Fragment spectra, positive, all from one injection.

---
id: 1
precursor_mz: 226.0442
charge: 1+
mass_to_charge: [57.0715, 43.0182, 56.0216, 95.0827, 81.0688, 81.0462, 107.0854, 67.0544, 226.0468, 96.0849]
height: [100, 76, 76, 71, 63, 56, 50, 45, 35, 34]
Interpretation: Low-mass fragments fit 43.0182 C2H3O+. Retention time: 28.0 min.

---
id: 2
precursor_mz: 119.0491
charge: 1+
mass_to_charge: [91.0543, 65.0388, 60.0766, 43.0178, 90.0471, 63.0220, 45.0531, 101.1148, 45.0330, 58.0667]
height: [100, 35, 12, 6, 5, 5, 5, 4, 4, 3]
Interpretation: Neutral losses: CO to 91.0543. Ion formula C8H7O+; adduct and structure open. Retention time: 28.2 min.
Chance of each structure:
Phenylacetic acid, O=C(O)Cc1ccccc1 as [M+H-H2O]+, p=30%
Benzofuran, c1ccc2occc2c1 as [M+H]+, p=14%
other, p=56%

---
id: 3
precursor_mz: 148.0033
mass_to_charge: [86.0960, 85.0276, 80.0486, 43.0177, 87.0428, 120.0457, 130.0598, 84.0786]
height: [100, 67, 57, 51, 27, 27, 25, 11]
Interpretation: Ion formula C2H7NNaO3S+; adduct and structure open. This ion alone may not settle the call. Much of the strong signal is not assigned to this ion. Retention time: 27.5 min.

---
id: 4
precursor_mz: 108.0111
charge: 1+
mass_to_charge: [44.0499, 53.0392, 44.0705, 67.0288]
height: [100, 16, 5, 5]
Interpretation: Likely formula C2H5NO2S ([M+H]+, ion C2H6NO2S+). Retention time: 27.7 min.

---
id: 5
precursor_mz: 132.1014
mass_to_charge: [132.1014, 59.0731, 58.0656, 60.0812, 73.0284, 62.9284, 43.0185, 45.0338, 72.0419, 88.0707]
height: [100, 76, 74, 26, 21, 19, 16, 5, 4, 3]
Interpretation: Neutral losses: C3H9N to 73.0284. [M+H]+ of C6H13NO2; probably Beta-alanine betaine, C[N+](C)(C)CCC(=O)[O-] or a near isomer. Class: Organonitrogen compounds. Retention time: 28.1 min.
Chance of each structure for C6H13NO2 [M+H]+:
Beta-alanine betaine, C[N+](C)(C)CCC(=O)[O-], p=75%
other, p=25%

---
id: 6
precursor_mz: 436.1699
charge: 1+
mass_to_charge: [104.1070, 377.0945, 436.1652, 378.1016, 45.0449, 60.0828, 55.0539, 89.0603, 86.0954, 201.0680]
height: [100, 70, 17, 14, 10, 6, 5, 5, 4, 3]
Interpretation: Neutral losses: C3H9N to 377.0945. Tentatively the lipid LPC 8:1;O2 (C16H32NO9P, [M+Na]+). Retention time: 28.3 min.

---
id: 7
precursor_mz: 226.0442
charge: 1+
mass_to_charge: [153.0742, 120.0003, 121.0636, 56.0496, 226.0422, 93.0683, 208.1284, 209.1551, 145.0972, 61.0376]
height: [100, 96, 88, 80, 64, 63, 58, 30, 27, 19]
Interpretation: Low-mass fragments fit 56.0496 C3H6N+. Retention time: 28.6 min.

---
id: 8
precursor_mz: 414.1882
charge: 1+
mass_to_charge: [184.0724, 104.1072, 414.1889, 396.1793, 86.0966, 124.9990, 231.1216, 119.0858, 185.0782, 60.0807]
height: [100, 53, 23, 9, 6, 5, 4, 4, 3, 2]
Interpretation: Tentatively the lipid LPC 8:1;O2 (C16H32NO9P, [M+H]+). Retention time: 27.9 min.

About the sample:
Organism: Homo sapiens
Acquired on: 6545 Q-TOF LC/MS
Study: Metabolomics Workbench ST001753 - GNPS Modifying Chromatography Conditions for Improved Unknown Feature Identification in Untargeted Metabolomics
Keywords: GNPS
Repository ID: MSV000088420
